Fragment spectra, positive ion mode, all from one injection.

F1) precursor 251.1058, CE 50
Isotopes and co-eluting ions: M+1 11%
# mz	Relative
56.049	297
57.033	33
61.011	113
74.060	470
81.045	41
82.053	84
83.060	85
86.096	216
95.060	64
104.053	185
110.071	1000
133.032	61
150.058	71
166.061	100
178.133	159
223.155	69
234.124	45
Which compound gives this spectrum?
Tentative composition C9H19N2O4S+. Likely class: Carboxylic acids and derivatives. Elutes at 448 s.
Assigned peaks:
  56.049: C3H6N+
  61.011: C2H5S+
  74.060: C3H8NO+
  81.045: C4H5N2+
  83.060: C4H7N2+
  86.096: C5H12N+
  95.060: C5H7N2+
  104.053: C4H10NS+
  133.032: C5H9O2S+
  150.058: C5H12NO2S+

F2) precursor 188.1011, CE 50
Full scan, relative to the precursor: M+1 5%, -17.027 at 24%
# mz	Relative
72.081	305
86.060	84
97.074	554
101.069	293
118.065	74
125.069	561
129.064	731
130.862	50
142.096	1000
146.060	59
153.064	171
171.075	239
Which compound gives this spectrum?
Mass differences fit NH3 to 171.075, H2O + NH3 to 153.064, CH2O2 to 142.096. Low-mass fragments fit 86.060 C4H8NO+, 72.081 C4H10N+. Elutes at 447 s.

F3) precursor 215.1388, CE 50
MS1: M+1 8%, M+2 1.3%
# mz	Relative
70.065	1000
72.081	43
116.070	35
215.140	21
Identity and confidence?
[M+H]+ of C10H18N2O3; probably H-Pro-Val-OH, CC(C)C(NC(=O)C1CCCN1)C(=O)O or a near isomer. Likely class: Carboxylic acids and derivatives. Elutes at 453 s.
Assigned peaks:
  70.065: C4H8N+
  72.081: C4H10N+
  215.140: C10H19N2O3+ precursor
Candidates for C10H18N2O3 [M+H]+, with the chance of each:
  H-Pro-Val-OH, CC(C)C(NC(=O)C1CCCN1)C(=O)O, p=0.78
  something else, p=0.22

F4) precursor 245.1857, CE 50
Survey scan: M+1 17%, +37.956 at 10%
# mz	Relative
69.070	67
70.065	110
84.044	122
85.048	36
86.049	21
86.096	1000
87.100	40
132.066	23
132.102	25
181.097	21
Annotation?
Tentatively H-Leu-Ile-OH, CCC(C)C(NC(=O)C(N)CC(C)C)C(=O)O or a related isomer (C12H24N2O3, [M+H]+). Likely class: Carboxylic acids and derivatives. Elutes at 446 s.
Assigned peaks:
  69.070: C5H9+
  70.065: C4H8N+
  84.044: C4H6NO+
  86.096: C5H12N+

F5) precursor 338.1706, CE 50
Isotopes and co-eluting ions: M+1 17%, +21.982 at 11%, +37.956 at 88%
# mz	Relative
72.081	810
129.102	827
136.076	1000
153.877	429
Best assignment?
Tentatively Gly-Val-Tyr, CC(C)C(NC(=O)CN)C(=O)NC(Cc1ccc(O)cc1)C(=O)O or a related isomer (C16H23N3O5, [M+H]+). Elutes at 451 s.
Assigned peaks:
  72.081: C4H10N+
  129.102: C6H13N2O+
  136.076: C8H10NO+
Candidates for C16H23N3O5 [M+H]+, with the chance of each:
  Gly-Val-Tyr, CC(C)C(NC(=O)CN)C(=O)NC(Cc1ccc(O)cc1)C(=O)O, p=0.28
  Tyr-Gly-Val, CC(C)C(NC(=O)CNC(=O)C(N)Cc1ccc(O)cc1)C(=O)O, p=0.11
  Val-Gly-Tyr, CC(C)C(N)C(=O)NCC(=O)NC(Cc1ccc(O)cc1)C(=O)O, p=0.08
  something else, p=0.53

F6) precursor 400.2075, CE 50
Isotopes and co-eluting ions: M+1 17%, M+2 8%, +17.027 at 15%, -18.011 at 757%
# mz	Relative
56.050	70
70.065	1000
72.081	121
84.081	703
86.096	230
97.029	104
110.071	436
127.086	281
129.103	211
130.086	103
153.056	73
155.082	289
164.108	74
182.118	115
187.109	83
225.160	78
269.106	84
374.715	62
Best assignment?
Tentative composition C18H30N3O7+. Another ion of the same compound would help confirm this. Elutes at 447 s.
Assigned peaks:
  56.050: C3H6N+
  70.065: C4H8N+
  72.081: C4H10N+
  84.081: C5H10N+
  86.096: C5H12N+
  97.029: C5H5O2+
  110.071: C5H8N3+
  127.086: C6H11N2O+
  129.103: C6H13N2O+
  130.086: C6H12NO2+
  155.082: C7H11N2O2+
  164.108: C10H14NO+
  182.118: C10H16NO2+
  225.160: C12H21N2O2+

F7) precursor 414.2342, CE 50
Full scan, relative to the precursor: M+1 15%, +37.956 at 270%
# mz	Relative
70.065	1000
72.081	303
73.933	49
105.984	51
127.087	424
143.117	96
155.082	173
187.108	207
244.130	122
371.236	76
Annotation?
Tentatively CC(N)C(=O)NC(C(=O)NCC(=O)N1CCCC1C(=O)NC(C)C(=O)O)C(C)C or a related isomer (C18H31N5O6, [M+H]+). Elutes at 453 s.
Assigned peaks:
  70.065: C4H8N+
  72.081: C4H10N+
  127.087: C6H11N2O+
  143.117: C7H15N2O+
  155.082: C7H11N2O2+
  187.108: C8H15N2O3+
Candidates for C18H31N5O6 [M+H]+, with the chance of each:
  CC(N)C(=O)NC(C(=O)NCC(=O)N1CCCC1C(=O)NC(C)C(=O)O)C(C)C, p=0.39
  CC(NC(=O)C1CCCN1C(=O)CNC(=O)C(C)NC(=O)C(N)C(C)C)C(=O)O (in silico), p=0.03
  something else, p=0.58

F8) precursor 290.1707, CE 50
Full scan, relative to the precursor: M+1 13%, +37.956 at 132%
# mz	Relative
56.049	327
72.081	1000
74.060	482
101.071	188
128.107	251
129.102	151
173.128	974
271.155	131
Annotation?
Tentatively Thr-Val-Ala, CC(NC(=O)C(NC(=O)C(N)C(C)O)C(C)C)C(=O)O or a related isomer (C12H23N3O5, [M+H]+). Elutes at 452 s.
Assigned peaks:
  56.049: C3H6N+
  72.081: C4H10N+
  74.060: C3H8NO+
  101.071: C4H9N2O+
  128.107: C7H14NO+
  129.102: C6H13N2O+
  173.128: C8H17N2O2+
Candidates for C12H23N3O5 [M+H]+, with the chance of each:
  Thr-Val-Ala, CC(NC(=O)C(NC(=O)C(N)C(C)O)C(C)C)C(=O)O, p=0.61
  something else, p=0.39

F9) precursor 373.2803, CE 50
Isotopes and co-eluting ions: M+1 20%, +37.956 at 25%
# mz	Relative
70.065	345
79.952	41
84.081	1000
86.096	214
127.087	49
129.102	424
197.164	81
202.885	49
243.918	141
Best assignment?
Tentatively Leu-Lys-Leu, CC(C)CC(N)C(=O)NC(CCCCN)C(=O)NC(CC(C)C)C(=O)O or a related isomer (C18H36N4O4, [M+H]+). Likely class: Polypeptides. Elutes at 452 s.
Assigned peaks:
  70.065: C4H8N+
  84.081: C5H10N+
  86.096: C5H12N+
  127.087: C6H11N2O+
  129.102: C6H13N2O+
  197.164: C11H21N2O+

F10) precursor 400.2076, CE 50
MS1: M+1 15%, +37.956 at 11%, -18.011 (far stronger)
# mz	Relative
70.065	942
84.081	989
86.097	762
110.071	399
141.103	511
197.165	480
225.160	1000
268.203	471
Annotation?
Tentative composition C18H30N3O7+. Another ion of the same compound would help confirm this. Elutes at 452 s.
Assigned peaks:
  70.065: C4H8N+
  84.081: C5H10N+
  86.097: C5H12N+
  110.071: C5H8N3+
  141.103: C7H13N2O+
  197.165: C11H21N2O+
  225.160: C12H21N2O2+

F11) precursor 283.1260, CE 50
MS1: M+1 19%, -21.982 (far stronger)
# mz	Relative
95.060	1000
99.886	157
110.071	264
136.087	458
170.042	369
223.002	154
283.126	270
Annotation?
C11H20N2NaO5+; most likely C11H20N2O5 as [M+Na]+. No structure assigned. Likely class: Carboxylic acids and derivatives. A better scan would help confirm this. Elutes at 446 s.
Assigned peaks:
  95.060: C5H7N2+
  170.042: C5H9NNaO4+
  283.126: C11H20N2NaO5+ precursor

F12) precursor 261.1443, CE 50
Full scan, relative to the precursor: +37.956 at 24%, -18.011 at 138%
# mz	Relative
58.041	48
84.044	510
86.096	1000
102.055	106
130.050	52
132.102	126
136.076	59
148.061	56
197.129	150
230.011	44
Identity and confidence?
Tentatively Glu-Leu, CC(C)CC(NC(=O)C(N)CCC(=O)O)C(=O)O or a related isomer (C11H20N2O5, [M+H]+). Elutes at 450 s.
Assigned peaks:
  84.044: C4H6NO+
  86.096: C5H12N+
  102.055: C4H8NO2+
  130.050: C5H8NO3+
  132.102: C6H14NO2+
  136.076: C8H10NO+
  148.061: C5H10NO4+
  197.129: C10H17N2O2+
Candidates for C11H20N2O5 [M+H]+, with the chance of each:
  Glu-Leu, CC(C)CC(NC(=O)C(N)CCC(=O)O)C(=O)O, p=0.44
  glutamylisoleucine, CCC(C)C(NC(=O)C(N)CCC(=O)O)C(=O)O, p=0.04
  something else, p=0.52

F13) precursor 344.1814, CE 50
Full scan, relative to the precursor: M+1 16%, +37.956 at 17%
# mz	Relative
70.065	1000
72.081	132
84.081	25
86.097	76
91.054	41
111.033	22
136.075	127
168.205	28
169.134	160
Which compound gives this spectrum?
[M+H]+ of C15H25N3O6; probably Pro-Val-Glu, CC(C)C(NC(=O)C1CCCN1)C(=O)NC(CCC(=O)O)C(=O)O or a near isomer. Elutes at 449 s.
Assigned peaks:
  70.065: C4H8N+
  72.081: C4H10N+
  86.097: C5H12N+
  91.054: C7H7+
  136.075: C8H10NO+
  169.134: C9H17N2O+
Candidates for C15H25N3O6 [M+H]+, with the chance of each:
  Pro-Val-Glu, CC(C)C(NC(=O)C1CCCN1)C(=O)NC(CCC(=O)O)C(=O)O, p=0.72
  something else, p=0.28

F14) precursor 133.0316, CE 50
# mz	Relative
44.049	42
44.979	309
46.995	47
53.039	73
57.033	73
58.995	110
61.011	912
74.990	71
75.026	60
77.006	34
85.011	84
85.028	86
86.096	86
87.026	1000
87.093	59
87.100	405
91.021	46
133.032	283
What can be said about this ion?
C5H9O2S+; most likely C5H8O2S as [M+H]+. No structure assigned. The spectrum may be mixed. Elutes at 451 s.
Assigned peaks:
  44.979: CHS+
  46.995: CH3S+
  53.039: C4H5+
  57.033: C3H5O+
  58.995: C2H3S+
  61.011: C2H5S+
  74.990: C2H3OS+
  75.026: C3H7S+
  85.011: C4H5S+
  85.028: C4H5O2+
  87.026: C4H7S+
  91.021: C3H7OS+
  133.032: C5H9O2S+ precursor
Candidates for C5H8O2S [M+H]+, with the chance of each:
  3-methylsulfanyloxolan-2-one, CSC1CCOC1=O, p=0.19
  something else, p=0.81

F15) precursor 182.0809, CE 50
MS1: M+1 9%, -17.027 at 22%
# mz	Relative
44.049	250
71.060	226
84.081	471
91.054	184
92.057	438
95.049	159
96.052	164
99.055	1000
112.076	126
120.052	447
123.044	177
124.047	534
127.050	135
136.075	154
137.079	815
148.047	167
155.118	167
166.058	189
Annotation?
Ion formula C9H12NO3+; adduct and structure open. Possibly formed in the source. Much of the strong signal is not assigned to this ion. Elutes at 446 s.

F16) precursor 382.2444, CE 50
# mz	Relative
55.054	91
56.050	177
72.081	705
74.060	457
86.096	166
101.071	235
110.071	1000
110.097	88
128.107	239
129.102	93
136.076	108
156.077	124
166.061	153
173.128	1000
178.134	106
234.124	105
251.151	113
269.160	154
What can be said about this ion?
Tentatively CCC(C)C(N)C(=O)NC(Cc1cnc[nH]1)C(=O)NC(CC(C)C)C(=O)O or a related isomer (C18H31N5O4, [M+H]+). Likely class: Polypeptides. The spectrum may be mixed. Elutes at 448 s.
Assigned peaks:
  55.054: C4H7+
  56.050: C3H6N+
  72.081: C4H10N+
  74.060: C3H8NO+
  86.096: C5H12N+
  101.071: C4H9N2O+
  110.071: C5H8N3+
  110.097: C7H12N+
  128.107: C7H14NO+
  129.102: C6H13N2O+
  136.076: C8H10NO+
  156.077: C6H10N3O2+
  166.061: C7H8N3O2+
  173.128: C8H17N2O2+
  178.134: C10H16N3+
  234.124: C12H16N3O2+
  251.151: C12H19N4O2+
  269.160: C12H21N4O3+

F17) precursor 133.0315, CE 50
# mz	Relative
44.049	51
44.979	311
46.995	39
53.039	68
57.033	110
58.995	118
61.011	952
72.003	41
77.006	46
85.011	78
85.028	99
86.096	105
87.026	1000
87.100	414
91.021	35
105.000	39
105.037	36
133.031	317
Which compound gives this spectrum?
Mass differences fit CH2O2 to 87.026. Low-mass fragments fit 85.028 C4H5O2+, 57.033 C3H5O+, 53.039 C4H5+. The spectrum may be mixed. Elutes at 446 s.

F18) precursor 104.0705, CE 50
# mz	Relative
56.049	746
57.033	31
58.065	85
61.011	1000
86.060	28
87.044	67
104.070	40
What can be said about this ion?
C4H10NO2+; most likely C4H9NO2 as [M+H]+. No structure assigned. Much of the strong signal is not assigned to this ion. The spectrum may be mixed. Elutes at 450 s.

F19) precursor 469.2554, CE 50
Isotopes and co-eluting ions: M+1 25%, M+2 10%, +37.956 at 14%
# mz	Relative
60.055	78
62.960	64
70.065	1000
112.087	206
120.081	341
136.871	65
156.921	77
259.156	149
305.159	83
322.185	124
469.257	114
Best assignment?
Tentatively Arg-Phe-Phe, NC(N)=NCCCC(N)C(=O)NC(Cc1ccccc1)C(=O)NC(Cc1ccccc1)C(=O)O or a related isomer (C24H32N6O4, [M+H]+). Elutes at 453 s.
Assigned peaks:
  70.065: C4H8N+
  112.087: C5H10N3+
  120.081: C8H10N+
  469.257: C24H33N6O4+ precursor
Candidates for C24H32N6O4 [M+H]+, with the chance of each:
  Arg-Phe-Phe, NC(N)=NCCCC(N)C(=O)NC(Cc1ccccc1)C(=O)NC(Cc1ccccc1)C(=O)O, p=0.69
  something else, p=0.31

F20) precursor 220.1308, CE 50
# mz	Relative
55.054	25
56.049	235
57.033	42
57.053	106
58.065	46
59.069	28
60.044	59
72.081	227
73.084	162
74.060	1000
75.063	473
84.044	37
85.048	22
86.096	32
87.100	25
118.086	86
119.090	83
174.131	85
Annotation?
Low-mass fragments fit 118.086 C5H12NO2+, 74.060 C3H8NO+, 72.081 C4H10N+, 60.044 C2H6NO+, 56.049 C3H6N+. The spectrum may be mixed. Elutes at 450 s.

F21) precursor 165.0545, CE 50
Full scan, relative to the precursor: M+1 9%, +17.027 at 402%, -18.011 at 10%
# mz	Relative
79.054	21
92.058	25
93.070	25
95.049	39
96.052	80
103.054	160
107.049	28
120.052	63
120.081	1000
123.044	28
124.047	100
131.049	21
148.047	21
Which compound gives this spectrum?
Low-mass fragments fit 103.054 C8H7+. Elutes at 449 s.

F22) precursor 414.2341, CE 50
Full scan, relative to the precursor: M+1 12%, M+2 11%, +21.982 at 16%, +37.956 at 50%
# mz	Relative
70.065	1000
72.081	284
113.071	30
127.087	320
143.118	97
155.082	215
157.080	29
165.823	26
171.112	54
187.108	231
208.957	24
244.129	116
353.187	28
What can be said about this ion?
Tentatively CC(N)C(=O)NC(C(=O)NCC(=O)N1CCCC1C(=O)NC(C)C(=O)O)C(C)C or a related isomer (C18H31N5O6, [M+H]+). Likely class: Polypeptides. Elutes at 447 s.
Assigned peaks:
  70.065: C4H8N+
  72.081: C4H10N+
  127.087: C6H11N2O+
  143.118: C7H15N2O+
  155.082: C7H11N2O2+
  171.112: C8H15N2O2+
  187.108: C8H15N2O3+
  244.129: C10H18N3O4+
Candidates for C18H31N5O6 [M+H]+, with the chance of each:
  CC(N)C(=O)NC(C(=O)NCC(=O)N1CCCC1C(=O)NC(C)C(=O)O)C(C)C, p=0.39
  CC(NC(=O)C1CCCN1C(=O)CNC(=O)C(C)NC(=O)C(N)C(C)C)C(=O)O (in silico), p=0.03
  something else, p=0.58

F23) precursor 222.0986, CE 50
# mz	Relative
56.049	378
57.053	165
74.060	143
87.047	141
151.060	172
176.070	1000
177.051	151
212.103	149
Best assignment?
Ion formula C8H17N2O3S+; adduct and structure open. The selected precursor is its M+1 isotope peak. Elutes at 445 s.

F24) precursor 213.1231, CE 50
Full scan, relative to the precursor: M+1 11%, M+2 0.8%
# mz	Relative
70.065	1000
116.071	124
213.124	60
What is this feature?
Tentatively Pro-Pro, O=C(O)C1CCCN1C(=O)C1CCCN1 or a related isomer (C10H16N2O3, [M+H]+). Likely class: Carboxylic acids and derivatives. Elutes at 448 s.
Assigned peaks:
  70.065: C4H8N+
  116.071: C5H10NO2+
  213.124: C10H17N2O3+ precursor
Candidates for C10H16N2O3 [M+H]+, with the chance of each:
  Pro-Pro, O=C(O)C1CCCN1C(=O)C1CCCN1, p=0.60
  something else, p=0.40

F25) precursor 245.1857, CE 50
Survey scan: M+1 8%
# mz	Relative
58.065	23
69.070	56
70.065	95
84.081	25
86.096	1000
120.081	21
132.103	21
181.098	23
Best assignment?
Tentatively H-Leu-Ile-OH, CCC(C)C(NC(=O)C(N)CC(C)C)C(=O)O or a related isomer (C12H24N2O3, [M+H]+). Elutes at 451 s.
Assigned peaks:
  69.070: C5H9+
  70.065: C4H8N+
  86.096: C5H12N+

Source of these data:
Acquired on: Thermo Orbitrap Exploris 240
Run type: pooled QC
Run details: material: Bacterial cells
Dataset: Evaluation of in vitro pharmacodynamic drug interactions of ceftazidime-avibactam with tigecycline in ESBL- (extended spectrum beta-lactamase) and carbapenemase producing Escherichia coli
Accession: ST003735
